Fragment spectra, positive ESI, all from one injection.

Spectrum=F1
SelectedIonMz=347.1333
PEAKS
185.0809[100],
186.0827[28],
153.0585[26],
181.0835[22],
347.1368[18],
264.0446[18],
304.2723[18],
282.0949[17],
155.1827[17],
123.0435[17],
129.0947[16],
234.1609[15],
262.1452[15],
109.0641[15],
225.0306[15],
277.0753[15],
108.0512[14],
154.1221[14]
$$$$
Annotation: Ion formula probably C15H23O9+. Much of the strong signal is not assigned to this ion. RT 2.4 min.

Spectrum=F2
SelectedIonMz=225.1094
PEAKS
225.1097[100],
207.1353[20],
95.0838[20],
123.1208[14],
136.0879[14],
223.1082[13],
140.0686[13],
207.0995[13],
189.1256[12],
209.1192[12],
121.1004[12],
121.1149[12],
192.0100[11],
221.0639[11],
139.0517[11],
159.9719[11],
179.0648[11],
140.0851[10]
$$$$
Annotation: Ion formula probably C10H18NaO4+. A better scan would help confirm this. RT 2.4 min.

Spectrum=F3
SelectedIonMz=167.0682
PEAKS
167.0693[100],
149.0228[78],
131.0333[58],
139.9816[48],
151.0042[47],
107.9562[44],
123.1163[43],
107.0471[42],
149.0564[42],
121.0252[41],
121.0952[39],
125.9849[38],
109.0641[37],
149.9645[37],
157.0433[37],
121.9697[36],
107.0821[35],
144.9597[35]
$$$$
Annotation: Precursor loses H2O to 149.0564, C2H6O to 121.0252, C2H4O2 to 107.0471. RT 2.2 min.

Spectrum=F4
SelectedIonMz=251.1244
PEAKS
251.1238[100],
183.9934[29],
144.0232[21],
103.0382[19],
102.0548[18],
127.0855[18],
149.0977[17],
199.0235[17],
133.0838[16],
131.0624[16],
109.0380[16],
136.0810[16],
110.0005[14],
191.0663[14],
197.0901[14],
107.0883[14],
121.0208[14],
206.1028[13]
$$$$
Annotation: Ion formula probably C12H20NaO4+. A better scan would help confirm this. Much of the strong signal is not assigned to this ion. RT 2.4 min.

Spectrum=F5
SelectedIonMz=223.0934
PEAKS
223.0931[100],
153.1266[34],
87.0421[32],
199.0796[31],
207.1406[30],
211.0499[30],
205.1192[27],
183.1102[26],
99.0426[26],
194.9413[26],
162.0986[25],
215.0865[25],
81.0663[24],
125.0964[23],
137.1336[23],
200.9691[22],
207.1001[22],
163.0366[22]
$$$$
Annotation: Ion formula probably C10H16NaO4+. A better scan would help confirm this. Much of the strong signal is not assigned to this ion. RT 2.1 min.

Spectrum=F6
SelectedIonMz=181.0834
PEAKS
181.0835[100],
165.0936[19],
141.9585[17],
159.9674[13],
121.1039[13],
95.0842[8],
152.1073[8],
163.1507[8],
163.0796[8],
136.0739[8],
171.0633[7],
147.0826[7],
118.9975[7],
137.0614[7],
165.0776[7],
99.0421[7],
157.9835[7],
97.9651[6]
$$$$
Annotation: No confident match or formula. RT 2.3 min.

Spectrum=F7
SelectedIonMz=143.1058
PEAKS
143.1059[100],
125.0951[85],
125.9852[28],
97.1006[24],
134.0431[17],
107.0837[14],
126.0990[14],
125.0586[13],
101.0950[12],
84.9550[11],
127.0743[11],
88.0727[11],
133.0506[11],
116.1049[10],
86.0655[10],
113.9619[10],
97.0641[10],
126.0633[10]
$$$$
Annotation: Ion formula C8H15O2+; adduct and structure open. A better scan would help confirm this. RT 2.2 min.

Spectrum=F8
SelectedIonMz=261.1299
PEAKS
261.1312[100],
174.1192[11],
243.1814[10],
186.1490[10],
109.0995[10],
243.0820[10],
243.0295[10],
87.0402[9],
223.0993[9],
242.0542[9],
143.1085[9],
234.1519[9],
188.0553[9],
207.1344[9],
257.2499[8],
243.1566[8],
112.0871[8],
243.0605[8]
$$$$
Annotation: Ion formula probably C10H22NaO6+. This ion alone may not settle the call. RT 2.2 min.

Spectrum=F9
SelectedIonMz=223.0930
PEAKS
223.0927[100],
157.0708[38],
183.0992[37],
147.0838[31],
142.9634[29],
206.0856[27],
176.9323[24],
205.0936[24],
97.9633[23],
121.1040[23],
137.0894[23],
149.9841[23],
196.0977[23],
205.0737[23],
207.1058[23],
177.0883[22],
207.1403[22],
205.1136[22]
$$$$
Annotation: Ion formula probably C10H16NaO4+. A better scan would help confirm this. Much of the strong signal is not assigned to this ion. RT 2.2 min.

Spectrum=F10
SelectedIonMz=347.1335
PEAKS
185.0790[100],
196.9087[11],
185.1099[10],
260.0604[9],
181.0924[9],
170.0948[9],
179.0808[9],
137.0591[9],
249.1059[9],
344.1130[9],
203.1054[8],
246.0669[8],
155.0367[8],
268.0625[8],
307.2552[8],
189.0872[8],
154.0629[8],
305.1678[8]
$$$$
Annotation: Ion C15H23O9+, likely [M+H]+ of C15H22O9; structure open. Much of the strong signal is not assigned to this ion. RT 2.4 min.

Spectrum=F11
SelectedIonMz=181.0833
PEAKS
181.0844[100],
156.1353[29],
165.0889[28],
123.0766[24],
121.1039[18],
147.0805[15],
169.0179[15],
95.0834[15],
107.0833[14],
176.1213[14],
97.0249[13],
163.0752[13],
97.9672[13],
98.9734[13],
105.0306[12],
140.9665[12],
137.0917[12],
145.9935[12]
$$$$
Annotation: Ion formula C8H14NaO3+; adduct and structure open. This ion alone may not settle the call. RT 2.4 min.

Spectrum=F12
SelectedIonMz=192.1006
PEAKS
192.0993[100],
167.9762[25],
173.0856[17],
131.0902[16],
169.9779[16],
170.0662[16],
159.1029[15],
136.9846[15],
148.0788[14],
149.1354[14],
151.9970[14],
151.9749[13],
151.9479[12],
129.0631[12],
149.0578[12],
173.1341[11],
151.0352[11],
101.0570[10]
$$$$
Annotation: No confident match or formula. RT 2.4 min.

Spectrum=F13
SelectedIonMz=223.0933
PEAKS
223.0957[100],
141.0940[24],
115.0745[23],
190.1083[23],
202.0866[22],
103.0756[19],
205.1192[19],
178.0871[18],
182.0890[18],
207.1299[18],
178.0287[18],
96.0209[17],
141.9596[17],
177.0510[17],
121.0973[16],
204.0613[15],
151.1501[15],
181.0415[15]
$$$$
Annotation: Ion formula probably C10H16NaO4+. A better scan would help confirm this. Much of the strong signal is not assigned to this ion. RT 2.3 min.

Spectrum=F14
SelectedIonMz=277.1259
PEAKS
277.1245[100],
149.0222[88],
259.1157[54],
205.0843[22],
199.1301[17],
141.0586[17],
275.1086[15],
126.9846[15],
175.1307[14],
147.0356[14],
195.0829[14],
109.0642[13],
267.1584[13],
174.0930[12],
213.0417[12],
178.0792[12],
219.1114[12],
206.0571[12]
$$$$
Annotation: Precursor loses H2O to 259.1157. RT 2.4 min.

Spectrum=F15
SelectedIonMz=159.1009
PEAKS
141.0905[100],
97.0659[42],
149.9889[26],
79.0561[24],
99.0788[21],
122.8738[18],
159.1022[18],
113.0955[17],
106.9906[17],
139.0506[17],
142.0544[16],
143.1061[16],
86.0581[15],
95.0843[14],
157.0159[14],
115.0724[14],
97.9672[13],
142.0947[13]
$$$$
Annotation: Ion formula probably C8H15O3+. Much of the strong signal is not assigned to this ion. RT 2.4 min.

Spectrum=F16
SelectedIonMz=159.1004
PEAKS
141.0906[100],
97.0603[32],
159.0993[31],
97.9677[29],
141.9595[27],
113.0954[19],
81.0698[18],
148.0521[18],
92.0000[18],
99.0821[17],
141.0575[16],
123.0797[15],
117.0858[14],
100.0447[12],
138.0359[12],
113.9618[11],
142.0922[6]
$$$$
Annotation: Precursor loses H2O to 141.0906, 2 H2O to 123.0797, CH2O2 to 113.0954. By mass alone: 81.0698 C6H9+. RT 2.3 min.

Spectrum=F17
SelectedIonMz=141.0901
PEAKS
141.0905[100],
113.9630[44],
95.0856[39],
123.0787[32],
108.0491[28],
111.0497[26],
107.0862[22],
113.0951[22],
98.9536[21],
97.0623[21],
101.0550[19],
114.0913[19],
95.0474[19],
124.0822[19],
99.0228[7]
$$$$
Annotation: Ion formula C8H13O2+; adduct and structure open. A better scan would help confirm this. RT 2.3 min.

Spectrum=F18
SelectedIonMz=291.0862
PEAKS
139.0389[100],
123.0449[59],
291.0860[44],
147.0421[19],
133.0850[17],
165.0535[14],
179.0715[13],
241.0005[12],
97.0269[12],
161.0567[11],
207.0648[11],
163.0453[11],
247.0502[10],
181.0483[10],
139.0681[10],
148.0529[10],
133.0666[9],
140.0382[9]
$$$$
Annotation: [M+H]+ of C15H14O6; a weak lead is epicatechin, Oc1cc(O)c2c(c1)OC(c1ccc(O)c(O)c1)C(O)C2 or something close to it. Estimated probability 0.52. RT 2.4 min.
Annotated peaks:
123.0449 C7H7O2+
139.0389 C7H7O3+
181.0483 C9H9O4+
207.0648 C11H11O4+
291.0860 C15H15O6+ precursor
Chance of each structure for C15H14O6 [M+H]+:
epicatechin, Oc1cc(O)c2c(c1)OC(c1ccc(O)c(O)c1)C(O)C2 (0.27)
2-(2,3-dihydroxyphenyl)-3,4-dihydro-2H-chromene-3,5,7-triol, Oc1cc(O)c2c(c1)OC(c1cccc(O)c1O)C(O)C2 (0.05)
not listed (0.68)

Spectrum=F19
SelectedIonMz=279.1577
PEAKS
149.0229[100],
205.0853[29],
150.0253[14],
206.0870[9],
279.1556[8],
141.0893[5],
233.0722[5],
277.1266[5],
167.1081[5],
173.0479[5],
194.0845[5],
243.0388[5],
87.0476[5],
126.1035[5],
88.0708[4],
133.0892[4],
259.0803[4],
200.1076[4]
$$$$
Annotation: [M+H]+ of C16H22O4; a weak lead is Dibutyl phthalate, CCCCOC(=O)c1ccccc1C(=O)OCCCC or something close to it. Likely class: Benzene and substituted derivatives. Estimated probability 0.52. RT 2.1 min.
Annotated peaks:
149.0229 C8H5O3+
205.0853 C12H13O3+
Chance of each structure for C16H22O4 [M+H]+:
Dibutyl phthalate, CCCCOC(=O)c1ccccc1C(=O)OCCCC (0.11)
not listed (0.89)

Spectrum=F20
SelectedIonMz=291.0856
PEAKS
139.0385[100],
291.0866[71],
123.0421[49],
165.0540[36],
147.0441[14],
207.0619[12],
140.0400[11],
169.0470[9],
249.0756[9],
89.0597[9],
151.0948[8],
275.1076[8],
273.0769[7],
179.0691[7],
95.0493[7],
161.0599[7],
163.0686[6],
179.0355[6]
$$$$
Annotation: [M+H]+ of C15H14O6, probably epicatechin, Oc1cc(O)c2c(c1)OC(c1ccc(O)c(O)c1)C(O)C2. Estimated probability 0.79. RT 2.4 min.
Annotated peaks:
89.0597 C4H9O2+
95.0493 C6H7O+
139.0385 C7H7O3+
147.0441 C9H7O2+
161.0599 C10H9O2+
165.0540 C9H9O3+
179.0691 C10H11O3+
249.0756 C13H13O5+
273.0769 C15H13O5+
291.0866 C15H15O6+ precursor
Chance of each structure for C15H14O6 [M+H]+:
epicatechin, Oc1cc(O)c2c(c1)OC(c1ccc(O)c(O)c1)C(O)C2 (0.79)
not listed (0.21)

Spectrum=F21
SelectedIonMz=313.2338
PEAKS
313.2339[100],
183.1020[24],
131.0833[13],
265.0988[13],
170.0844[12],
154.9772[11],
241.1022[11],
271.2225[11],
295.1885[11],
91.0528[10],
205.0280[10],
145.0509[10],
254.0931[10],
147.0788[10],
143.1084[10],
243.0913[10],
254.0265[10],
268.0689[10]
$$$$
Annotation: Precursor loses C2H2O to 271.2225. RT 2.1 min.

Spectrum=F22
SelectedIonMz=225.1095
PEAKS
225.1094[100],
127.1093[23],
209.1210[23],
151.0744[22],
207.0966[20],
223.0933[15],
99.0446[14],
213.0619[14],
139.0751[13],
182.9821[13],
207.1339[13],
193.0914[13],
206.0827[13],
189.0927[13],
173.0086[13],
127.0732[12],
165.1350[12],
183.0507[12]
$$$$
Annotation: Ion formula probably C10H18NaO4+. A better scan would help confirm this. RT 2.4 min.

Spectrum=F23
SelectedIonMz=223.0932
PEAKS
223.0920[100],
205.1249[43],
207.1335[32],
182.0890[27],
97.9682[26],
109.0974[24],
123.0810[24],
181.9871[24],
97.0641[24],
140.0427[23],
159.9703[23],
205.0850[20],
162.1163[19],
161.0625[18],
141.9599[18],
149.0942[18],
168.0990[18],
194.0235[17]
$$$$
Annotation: By mass alone: 123.0810 C8H11O+. RT 2.2 min.

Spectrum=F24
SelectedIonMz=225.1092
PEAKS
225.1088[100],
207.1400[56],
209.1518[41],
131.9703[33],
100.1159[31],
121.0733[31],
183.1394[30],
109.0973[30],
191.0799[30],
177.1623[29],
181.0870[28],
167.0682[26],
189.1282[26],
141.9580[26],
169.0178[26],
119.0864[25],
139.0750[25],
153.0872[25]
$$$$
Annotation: Ion formula probably C10H18NaO4+. A better scan would help confirm this. Much of the strong signal is not assigned to this ion. RT 2.3 min.

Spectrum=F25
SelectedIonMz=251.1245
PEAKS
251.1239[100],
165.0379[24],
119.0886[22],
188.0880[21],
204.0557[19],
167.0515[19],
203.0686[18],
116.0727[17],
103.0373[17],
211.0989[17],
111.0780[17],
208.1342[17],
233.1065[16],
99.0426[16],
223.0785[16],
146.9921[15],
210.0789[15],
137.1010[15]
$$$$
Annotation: Ion formula probably C12H20NaO4+. A better scan would help confirm this. Much of the strong signal is not assigned to this ion. RT 2.4 min.

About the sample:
Listed for the study as a whole: Homo sapiens, environmental samples
Mass spectrometer: maXis
Study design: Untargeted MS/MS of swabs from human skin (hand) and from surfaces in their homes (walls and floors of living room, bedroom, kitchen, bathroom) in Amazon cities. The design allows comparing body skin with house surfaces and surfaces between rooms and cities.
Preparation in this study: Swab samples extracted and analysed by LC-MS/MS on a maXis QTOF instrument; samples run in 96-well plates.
Material: house wall surface
Project: Amazon skin and environmental samples
Tags: Amazon, skin, environment
MassIVE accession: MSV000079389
